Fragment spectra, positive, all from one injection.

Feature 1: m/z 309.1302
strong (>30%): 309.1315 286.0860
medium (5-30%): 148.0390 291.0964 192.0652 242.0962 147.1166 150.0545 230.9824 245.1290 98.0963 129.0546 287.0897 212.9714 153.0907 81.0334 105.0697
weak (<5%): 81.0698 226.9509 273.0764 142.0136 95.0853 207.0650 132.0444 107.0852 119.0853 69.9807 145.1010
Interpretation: Tentative composition C14H22NaO6+. This ion alone may not settle the call. Elutes at 2.7 min.

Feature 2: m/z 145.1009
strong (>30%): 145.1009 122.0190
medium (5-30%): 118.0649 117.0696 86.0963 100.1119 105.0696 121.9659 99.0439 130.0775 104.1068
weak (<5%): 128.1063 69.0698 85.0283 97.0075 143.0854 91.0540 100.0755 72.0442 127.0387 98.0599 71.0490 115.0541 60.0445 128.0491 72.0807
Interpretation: Precursor loses C2H4 to 117.0696. By mass alone: 117.0696 C9H9+, 105.0696 C8H9+. Elutes at 2.6 min.

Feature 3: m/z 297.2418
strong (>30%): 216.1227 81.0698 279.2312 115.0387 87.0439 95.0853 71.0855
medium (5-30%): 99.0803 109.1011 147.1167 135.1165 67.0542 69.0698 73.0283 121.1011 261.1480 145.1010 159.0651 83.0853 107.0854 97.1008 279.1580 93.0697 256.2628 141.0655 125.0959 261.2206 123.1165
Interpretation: The ion is C18H33O3+. Confidence 1.00. Elutes at 2.6 min.
Fragment ions: 279.2312: C18H31O2+ (loss of H2O); 261.2206: C18H29O+ (loss of 2 H2O); 145.1010: C11H13+ (loss of C7H20O3); 135.1165: C10H15+ (loss of C8H18O3); 125.0959: C8H13O+ (loss of C10H20O2); 123.1165: C9H15+ (loss of C9H18O3); 115.0387: C5H7O3+ (loss of C13H26); 109.1011: C8H13+ (loss of C10H20O3); 107.0854: C8H11+ (loss of C10H22O3); 99.0803: C6H11O+ (loss of C12H22O2); 97.1008: C7H13+; 95.0853: C7H11+; 93.0697: C7H9+; 87.0439: C4H7O2+; 83.0853: C6H11+; 81.0698: C6H9+; 73.0283: C3H5O2+; 71.0855: C5H11+; 69.0698: C5H9+; 67.0542: C5H7+

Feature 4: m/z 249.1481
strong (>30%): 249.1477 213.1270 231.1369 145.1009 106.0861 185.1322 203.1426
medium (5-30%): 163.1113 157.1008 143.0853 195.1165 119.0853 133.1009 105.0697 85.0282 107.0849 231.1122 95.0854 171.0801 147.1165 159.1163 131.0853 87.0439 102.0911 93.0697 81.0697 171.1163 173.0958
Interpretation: C15H21O3+; most likely C15H20O3 as [M+H]+. No structure assigned. Confidence 0.77. Elutes at 2.6 min.
Fragment ions: 249.1477: C15H21O3+ precursor; 231.1369: C15H19O2+ (loss of H2O); 213.1270: C15H17O+ (loss of 2 H2O); 203.1426: C14H19O+ (loss of CH2O2); 195.1165: C15H15+ (loss of 3 H2O); 185.1322: C14H17+ (loss of CH2O2 + H2O); 173.0958: C12H13O+ (loss of C3H8O2); 171.1163: C13H15+ (loss of C2H6O3); 171.0801: C12H11O+ (loss of C3H10O2); 163.1113: C11H15O+ (loss of C4H6O2); 159.1163: C12H15+ (loss of C3H6O3); 157.1008: C12H13+ (loss of C3H8O3); 145.1009: C11H13+ (loss of C4H8O3); 143.0853: C11H11+ (loss of C4H10O3); 131.0853: C10H11+ (loss of C5H10O3); 119.0853: C9H11+ (loss of C6H10O3); 107.0849: C8H11+ (loss of C7H10O3); 105.0697: C8H9+ (loss of C7H12O3); 95.0854: C7H11+ (loss of C8H10O3); 93.0697: C7H9+ (loss of C8H12O3); 87.0439: C4H7O2+ (loss of C11H14O); 85.0282: C4H5O2+ (loss of C11H16O); 81.0697: C6H9+ (loss of C9H12O3)

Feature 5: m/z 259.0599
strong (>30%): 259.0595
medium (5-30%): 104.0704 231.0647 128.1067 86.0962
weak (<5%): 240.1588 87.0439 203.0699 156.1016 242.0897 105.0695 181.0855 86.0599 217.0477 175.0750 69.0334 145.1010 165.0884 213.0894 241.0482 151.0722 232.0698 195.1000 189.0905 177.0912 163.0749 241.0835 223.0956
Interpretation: Precursor loses CO to 231.0647. By mass alone: 105.0695 C8H9+, 104.0704 C4H10NO2+, 87.0439 C4H7O2+, 86.0599 C4H8NO+, 69.0334 C4H5O+. Elutes at 2.6 min.

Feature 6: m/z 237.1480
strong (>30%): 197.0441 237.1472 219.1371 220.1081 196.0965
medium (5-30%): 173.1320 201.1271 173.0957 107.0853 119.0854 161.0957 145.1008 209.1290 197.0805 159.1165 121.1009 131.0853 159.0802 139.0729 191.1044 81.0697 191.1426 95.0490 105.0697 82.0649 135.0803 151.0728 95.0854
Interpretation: The ion is C14H21O3+. Confidence 0.99. Elutes at 2.6 min.
Fragment ions: 237.1472: C14H21O3+ precursor; 219.1371: C14H19O2+ (loss of H2O); 201.1271: C14H17O+ (loss of 2 H2O); 191.1426: C13H19O+ (loss of CH2O2); 173.1320: C13H17+ (loss of CH2O2 + H2O); 173.0957: C12H13O+ (loss of C2H8O2); 161.0957: C11H13O+ (loss of C3H8O2); 159.1165: C12H15+ (loss of C2H6O3); 159.0802: C11H11O+ (loss of C3H10O2); 145.1008: C11H13+ (loss of C3H8O3); 135.0803: C9H11O+ (loss of C5H10O2); 131.0853: C10H11+ (loss of C4H10O3); 119.0854: C9H11+ (loss of C5H10O3); 107.0853: C8H11+ (loss of C6H10O3); 105.0697: C8H9+ (loss of C6H12O3); 95.0854: C7H11+ (loss of C7H10O3); 95.0490: C6H7O+ (loss of C8H14O2); 81.0697: C6H9+ (loss of C8H12O3)

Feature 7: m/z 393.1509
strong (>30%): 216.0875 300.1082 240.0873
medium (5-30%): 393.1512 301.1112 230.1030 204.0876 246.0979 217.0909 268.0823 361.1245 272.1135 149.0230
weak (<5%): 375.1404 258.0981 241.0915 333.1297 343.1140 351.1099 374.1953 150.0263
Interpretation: Tentatively COC(=O)NC(C(=O)OC)C(O)Cc1c(C)nc2n(C)c3nc[nH]c3c(=O)n12 (C16H20N6O6, [M+H]+). Class: Carboxylic acids and derivatives. Confidence 0.67. Elutes at 2.6 min.
Structure candidates for C16H20N6O6 [M+H]+, most likely first: COC(=O)NC(C(=O)OC)C(O)Cc1c(C)nc2n(C)c3nc[nH]c3c(=O)n12, p=67%; COC(=O)NC(CC(O)c1c(C)nc2n(C)c3nc[nH]c3c(=O)n12)C(=O)OC (in silico), p=3%; other, p=30%
Fragment ions: 393.1512: C16H21N6O6+ precursor; 375.1404: C16H19N6O5+ (loss of H2O); 361.1245: C15H17N6O5+ (loss of CH4O); 300.1082: C14H14N5O3+ (loss of C2H7NO3); 272.1135: C13H14N5O2+ (loss of C3H7NO4); 268.0823: C13H10N5O2+ (loss of C3H11NO4); 258.0981: C12H12N5O2+ (loss of C4H9NO4); 246.0979: C11H12N5O2+ (loss of C5H9NO4); 240.0873: C12H10N5O+ (loss of C4H11NO5); 230.1030: C11H12N5O+ (loss of C5H9NO5); 216.0875: C10H10N5O+ (loss of C6H11NO5); 204.0876: C9H10N5O+ (loss of C7H11NO5); 149.0230: C8H5O3+

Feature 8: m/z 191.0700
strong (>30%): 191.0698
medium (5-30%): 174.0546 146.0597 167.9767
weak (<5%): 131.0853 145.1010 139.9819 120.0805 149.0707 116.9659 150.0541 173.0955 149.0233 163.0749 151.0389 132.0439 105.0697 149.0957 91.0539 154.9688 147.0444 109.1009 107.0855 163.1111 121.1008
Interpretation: By mass alone: 131.0853 C10H11+. Elutes at 2.6 min.

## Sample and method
Organism or sample type: Alternaria
Mass spectrometer: Q Exactive
Preparation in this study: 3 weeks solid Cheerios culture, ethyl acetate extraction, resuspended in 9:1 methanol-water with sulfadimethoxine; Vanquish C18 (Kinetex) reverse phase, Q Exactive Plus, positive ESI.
Sample: material: fungal culture extract; time: 3 weeks; method: C18 reverse phase, positive ESI, Q Exactive; extract: ethyl acetate
Project: Chemical and Genetic Fungal Diversity
Keywords: LCMS, ALTERNARIA
